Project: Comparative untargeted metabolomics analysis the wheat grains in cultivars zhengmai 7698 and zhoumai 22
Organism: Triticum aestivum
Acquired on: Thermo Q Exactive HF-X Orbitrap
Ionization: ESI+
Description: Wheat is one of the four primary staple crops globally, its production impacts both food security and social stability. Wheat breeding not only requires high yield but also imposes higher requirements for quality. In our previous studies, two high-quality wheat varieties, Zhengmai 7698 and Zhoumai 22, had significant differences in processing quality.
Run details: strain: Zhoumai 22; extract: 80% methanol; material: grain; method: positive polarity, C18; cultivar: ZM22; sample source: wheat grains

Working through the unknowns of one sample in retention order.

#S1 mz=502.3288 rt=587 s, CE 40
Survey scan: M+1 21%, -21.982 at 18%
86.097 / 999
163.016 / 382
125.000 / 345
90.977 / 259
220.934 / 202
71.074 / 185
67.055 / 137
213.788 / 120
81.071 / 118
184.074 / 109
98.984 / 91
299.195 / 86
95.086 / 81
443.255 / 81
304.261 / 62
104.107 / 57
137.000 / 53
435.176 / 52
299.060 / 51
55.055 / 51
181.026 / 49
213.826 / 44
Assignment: Ion formula probably C26H49NO6P+.
Peak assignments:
- 184.074: C5H15NO4P+
- 181.026: C5H10O5P+
- 163.016: C5H8O4P+
- 137.000: C3H6O4P+
- 125.000: C2H6O4P+
- 104.107: C5H14NO+
- 98.984: H4O4P+
- 95.086: C7H11+
- 86.097: C5H12N+
- 81.071: C6H9+
- 67.055: C5H7+
- 55.055: C4H7+

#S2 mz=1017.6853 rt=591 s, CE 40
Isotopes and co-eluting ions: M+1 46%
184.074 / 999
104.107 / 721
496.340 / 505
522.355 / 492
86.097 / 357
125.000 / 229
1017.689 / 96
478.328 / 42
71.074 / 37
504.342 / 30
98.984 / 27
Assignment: By mass alone: 104.107 C5H14NO+, 86.097 C5H12N+. No formula scored well. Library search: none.

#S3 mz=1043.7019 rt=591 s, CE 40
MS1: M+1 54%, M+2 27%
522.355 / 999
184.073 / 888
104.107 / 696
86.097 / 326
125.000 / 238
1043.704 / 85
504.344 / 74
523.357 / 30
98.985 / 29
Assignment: Composition C52H105N2O14P2+; not identified further.
Peak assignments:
- 1043.704: precursor
- 504.344: C26H51NO6P+
- 184.073: C5H15NO4P+
- 125.000: C2H6O4P+
- 104.107: C5H14NO+
- 86.097: C5H12N+

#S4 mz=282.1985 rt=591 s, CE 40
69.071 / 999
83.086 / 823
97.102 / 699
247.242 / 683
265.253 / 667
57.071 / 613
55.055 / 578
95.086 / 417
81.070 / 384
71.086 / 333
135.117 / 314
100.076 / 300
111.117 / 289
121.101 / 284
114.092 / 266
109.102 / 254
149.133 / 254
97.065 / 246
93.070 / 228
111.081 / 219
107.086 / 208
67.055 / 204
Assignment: By mass alone: 149.133 C11H17+, 135.117 C10H15+, 121.101 C9H13+, 111.117 C8H15+, 109.102 C8H13+, 107.086 C8H11+, 97.102 C7H13+, 95.086 C7H11+, 93.070 C7H9+, 83.086 C6H11+, 81.070 C6H9+, 71.086 C5H11+, 69.071 C5H9+, 67.055 C5H7+, 57.071 C4H9+, 55.055 C4H7+. No formula scored well. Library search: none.

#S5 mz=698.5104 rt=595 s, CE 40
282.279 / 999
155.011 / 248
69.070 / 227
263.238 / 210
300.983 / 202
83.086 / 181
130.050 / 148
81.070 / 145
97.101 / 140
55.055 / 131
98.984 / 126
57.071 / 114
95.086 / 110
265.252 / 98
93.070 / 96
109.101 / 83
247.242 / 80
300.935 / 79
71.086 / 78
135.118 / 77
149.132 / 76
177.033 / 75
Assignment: By mass alone: 135.118 C10H15+, 130.050 C5H8NO3+, 109.101 C8H13+, 97.101 C7H13+, 95.086 C7H11+, 93.070 C7H9+, 83.086 C6H11+, 81.070 C6H9+, 71.086 C5H11+, 69.070 C5H9+, 57.071 C4H9+, 55.055 C4H7+. No formula scored well. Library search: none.

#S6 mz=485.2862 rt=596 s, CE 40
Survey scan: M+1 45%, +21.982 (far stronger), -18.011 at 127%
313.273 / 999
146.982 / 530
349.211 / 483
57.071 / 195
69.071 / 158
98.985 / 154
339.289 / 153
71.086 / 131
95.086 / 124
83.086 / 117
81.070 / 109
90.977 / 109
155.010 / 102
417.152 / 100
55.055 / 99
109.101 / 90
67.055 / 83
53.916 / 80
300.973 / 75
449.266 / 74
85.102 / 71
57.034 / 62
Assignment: Likely the lipid LPG 16:0 (C22H45O9P, [M+H]+).
Peak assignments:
- 449.266: C22H42O7P+ (loss of 2 H2O)
- 313.273: C19H37O3+
- 155.010: C3H8O5P+
- 109.101: C8H13+
- 98.985: H4O4P+
- 95.086: C7H11+
- 85.102: C6H13+
- 83.086: C6H11+
- 81.070: C6H9+
- 71.086: C5H11+
- 69.071: C5H9+
- 67.055: C5H7+
- 57.071: C4H9+
- 57.034: C3H5O+
- 55.055: C4H7+

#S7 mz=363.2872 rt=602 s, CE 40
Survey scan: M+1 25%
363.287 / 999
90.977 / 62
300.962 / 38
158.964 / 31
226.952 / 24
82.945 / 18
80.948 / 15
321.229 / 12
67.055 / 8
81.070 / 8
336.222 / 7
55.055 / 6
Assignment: By mass alone: 81.070 C6H9+, 67.055 C5H7+, 55.055 C4H7+. No formula scored well. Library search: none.

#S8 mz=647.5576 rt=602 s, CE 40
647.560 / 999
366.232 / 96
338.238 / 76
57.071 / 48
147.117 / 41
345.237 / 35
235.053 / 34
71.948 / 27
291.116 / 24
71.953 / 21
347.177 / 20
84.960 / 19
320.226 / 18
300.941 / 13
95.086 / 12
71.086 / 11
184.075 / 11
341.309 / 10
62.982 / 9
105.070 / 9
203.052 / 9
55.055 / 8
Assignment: By mass alone: 147.117 C11H15+, 105.070 C8H9+, 95.086 C7H11+, 71.086 C5H11+, 55.055 C4H7+. No formula scored well. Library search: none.

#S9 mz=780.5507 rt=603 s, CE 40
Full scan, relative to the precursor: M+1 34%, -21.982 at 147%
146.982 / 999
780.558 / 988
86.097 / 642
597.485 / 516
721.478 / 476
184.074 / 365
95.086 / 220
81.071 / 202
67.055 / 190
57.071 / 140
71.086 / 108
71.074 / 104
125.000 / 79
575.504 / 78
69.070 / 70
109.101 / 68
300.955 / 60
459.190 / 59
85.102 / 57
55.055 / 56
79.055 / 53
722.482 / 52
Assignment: C42H80NNaO8P+; most likely C42H80NO8P as [M+Na]+. No structure assigned.
Peak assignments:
- 780.558: precursor
- 721.478: C39H71NaO8P+ (loss of C3H9N)
- 146.982: C2H5NaO4P+
- 109.101: C8H13+
- 95.086: C7H11+
- 86.097: C5H12N+
- 85.102: C6H13+
- 81.071: C6H9+
- 79.055: C6H7+
- 71.086: C5H11+
- 69.070: C5H9+
- 67.055: C5H7+
- 57.071: C4H9+
- 55.055: C4H7+

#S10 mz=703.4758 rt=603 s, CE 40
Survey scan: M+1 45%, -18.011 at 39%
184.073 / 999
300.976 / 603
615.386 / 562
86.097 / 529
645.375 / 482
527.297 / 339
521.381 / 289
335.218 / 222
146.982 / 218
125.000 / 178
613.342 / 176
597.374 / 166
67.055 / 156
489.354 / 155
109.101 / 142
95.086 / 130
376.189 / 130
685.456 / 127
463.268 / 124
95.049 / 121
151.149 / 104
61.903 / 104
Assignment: By mass alone: 151.149 C11H19+, 109.101 C8H13+, 95.086 C7H11+, 95.049 C6H7O+, 86.097 C5H12N+, 67.055 C5H7+. No formula scored well. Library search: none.

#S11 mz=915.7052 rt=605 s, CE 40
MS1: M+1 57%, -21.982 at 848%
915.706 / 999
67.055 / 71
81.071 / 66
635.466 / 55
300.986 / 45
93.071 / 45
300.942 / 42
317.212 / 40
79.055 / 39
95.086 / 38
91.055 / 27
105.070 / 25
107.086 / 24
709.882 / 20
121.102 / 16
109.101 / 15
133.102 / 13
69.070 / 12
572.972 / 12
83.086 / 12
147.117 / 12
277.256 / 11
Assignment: C57H96NaO7+; most likely C57H96O7 as [M+Na]+. No structure assigned.
Peak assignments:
- 915.706: precursor
- 635.466: C39H64NaO5+
- 317.212: C20H29O3+
- 147.117: C11H15+
- 133.102: C10H13+
- 121.102: C9H13+
- 109.101: C8H13+
- 107.086: C8H11+
- 105.070: C8H9+
- 95.086: C7H11+
- 93.071: C7H9+
- 91.055: C7H7+
- 83.086: C6H11+
- 81.071: C6H9+
- 79.055: C6H7+
- 69.070: C5H9+
- 67.055: C5H7+

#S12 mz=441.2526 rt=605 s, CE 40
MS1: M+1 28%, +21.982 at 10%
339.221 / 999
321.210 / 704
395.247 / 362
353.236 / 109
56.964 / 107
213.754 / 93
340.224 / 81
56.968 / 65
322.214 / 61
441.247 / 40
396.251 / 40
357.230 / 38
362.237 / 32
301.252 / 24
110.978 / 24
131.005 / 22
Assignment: Losses from the precursor: CH2O2 to 395.247. Tentative formulas, best first: C21H37N4O4S+ (65% of fragment height). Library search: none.

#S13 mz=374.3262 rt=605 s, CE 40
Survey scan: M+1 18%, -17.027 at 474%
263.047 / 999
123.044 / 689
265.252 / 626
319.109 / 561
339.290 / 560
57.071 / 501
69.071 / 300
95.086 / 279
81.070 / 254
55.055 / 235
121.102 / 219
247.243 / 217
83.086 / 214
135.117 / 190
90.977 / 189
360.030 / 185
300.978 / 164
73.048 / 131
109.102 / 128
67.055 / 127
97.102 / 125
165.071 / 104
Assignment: Ion formula probably C21H44NO4+.
Peak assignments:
- 339.290: C21H39O3+ (loss of H2O + NH3)
- 265.252: C18H33O+
- 247.243: C18H31+
- 135.117: C10H15+
- 123.044: C7H7O2+
- 121.102: C9H13+
- 109.102: C8H13+
- 97.102: C7H13+
- 95.086: C7H11+
- 83.086: C6H11+
- 81.070: C6H9+
- 69.071: C5H9+
- 67.055: C5H7+
- 57.071: C4H9+
- 55.055: C4H7+

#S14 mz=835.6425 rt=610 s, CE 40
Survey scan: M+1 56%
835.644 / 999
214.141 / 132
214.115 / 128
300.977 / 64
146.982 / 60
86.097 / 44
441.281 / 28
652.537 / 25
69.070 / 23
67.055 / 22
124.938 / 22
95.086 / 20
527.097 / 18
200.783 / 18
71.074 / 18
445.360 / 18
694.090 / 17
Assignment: By mass alone: 95.086 C7H11+, 86.097 C5H12N+, 69.070 C5H9+, 67.055 C5H7+. No formula scored well. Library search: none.

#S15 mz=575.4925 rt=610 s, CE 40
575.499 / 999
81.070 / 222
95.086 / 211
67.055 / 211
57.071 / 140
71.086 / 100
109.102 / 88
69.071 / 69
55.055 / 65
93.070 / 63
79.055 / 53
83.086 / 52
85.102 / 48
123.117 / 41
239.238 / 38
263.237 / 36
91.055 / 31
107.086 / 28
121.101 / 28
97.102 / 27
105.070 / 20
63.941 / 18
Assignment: By mass alone: 123.117 C9H15+, 121.101 C9H13+, 109.102 C8H13+, 107.086 C8H11+, 105.070 C8H9+, 97.102 C7H13+, 95.086 C7H11+, 93.070 C7H9+, 91.055 C7H7+, 85.102 C6H13+, 83.086 C6H11+, 81.070 C6H9+, 79.055 C6H7+, 71.086 C5H11+, 69.071 C5H9+, 67.055 C5H7+, 57.071 C4H9+, 55.055 C4H7+. Tentative formulas, best first: C39H63N2O+ (100% of fragment height). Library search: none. The spectrum may be mixed.

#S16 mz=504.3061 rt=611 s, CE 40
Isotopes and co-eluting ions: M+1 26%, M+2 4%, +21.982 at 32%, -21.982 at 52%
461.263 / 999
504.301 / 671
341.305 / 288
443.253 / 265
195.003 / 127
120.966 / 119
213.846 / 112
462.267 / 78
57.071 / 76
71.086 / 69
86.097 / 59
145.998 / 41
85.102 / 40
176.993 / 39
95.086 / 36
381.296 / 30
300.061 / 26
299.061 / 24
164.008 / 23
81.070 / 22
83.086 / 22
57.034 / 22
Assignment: By mass alone: 86.097 C5H12N+, 71.086 C5H11+, 57.071 C4H9+. No formula scored well. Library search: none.

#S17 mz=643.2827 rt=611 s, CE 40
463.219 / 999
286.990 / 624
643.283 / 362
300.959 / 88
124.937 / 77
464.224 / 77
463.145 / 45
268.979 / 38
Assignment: Losses from the precursor: C6H12O6 to 463.219. Tentative formulas, best first: C31H44N2NaO11+ (91% of fragment height). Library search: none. The spectrum may be mixed.

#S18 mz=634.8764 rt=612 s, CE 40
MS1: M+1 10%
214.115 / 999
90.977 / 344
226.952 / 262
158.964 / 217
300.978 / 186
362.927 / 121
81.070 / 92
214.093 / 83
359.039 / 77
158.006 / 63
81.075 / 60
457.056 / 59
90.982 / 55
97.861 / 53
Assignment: Reads as inorganic or metal-containing ion. A better scan would help confirm this.

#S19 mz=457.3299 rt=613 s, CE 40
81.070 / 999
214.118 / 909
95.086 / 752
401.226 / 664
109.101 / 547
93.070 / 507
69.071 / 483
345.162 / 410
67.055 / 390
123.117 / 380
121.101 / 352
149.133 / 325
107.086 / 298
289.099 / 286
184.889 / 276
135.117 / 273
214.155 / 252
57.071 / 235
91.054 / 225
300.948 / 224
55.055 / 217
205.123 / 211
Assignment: By mass alone: 149.133 C11H17+, 135.117 C10H15+, 123.117 C9H15+, 121.101 C9H13+, 109.101 C8H13+, 107.086 C8H11+, 95.086 C7H11+, 93.070 C7H9+, 91.054 C7H7+, 81.070 C6H9+, 69.071 C5H9+, 67.055 C5H7+. No formula scored well. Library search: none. The spectrum may be mixed.

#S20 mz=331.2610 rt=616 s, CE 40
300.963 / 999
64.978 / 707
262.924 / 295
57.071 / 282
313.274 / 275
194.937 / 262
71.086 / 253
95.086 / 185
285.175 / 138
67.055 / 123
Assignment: By mass alone: 95.086 C7H11+, 71.086 C5H11+, 67.055 C5H7+, 57.071 C4H9+. No formula scored well. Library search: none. The spectrum may be mixed.

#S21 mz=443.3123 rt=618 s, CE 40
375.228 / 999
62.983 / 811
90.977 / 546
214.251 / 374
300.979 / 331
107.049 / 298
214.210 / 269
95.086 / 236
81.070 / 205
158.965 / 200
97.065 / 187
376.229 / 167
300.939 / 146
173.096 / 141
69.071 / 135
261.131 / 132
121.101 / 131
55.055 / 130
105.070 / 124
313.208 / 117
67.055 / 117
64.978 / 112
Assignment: By mass alone: 121.101 C9H13+, 107.049 C7H7O+, 105.070 C8H9+, 97.065 C6H9O+, 95.086 C7H11+, 81.070 C6H9+, 69.071 C5H9+, 67.055 C5H7+, 55.055 C4H7+. No formula scored well. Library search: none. The spectrum may be mixed.

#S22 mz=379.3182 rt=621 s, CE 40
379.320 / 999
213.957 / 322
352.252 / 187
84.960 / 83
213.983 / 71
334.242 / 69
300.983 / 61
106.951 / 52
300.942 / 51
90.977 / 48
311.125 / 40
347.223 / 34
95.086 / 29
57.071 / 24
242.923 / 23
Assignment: By mass alone: 95.086 C7H11+, 57.071 C4H9+. No formula scored well. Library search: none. The spectrum may be mixed.
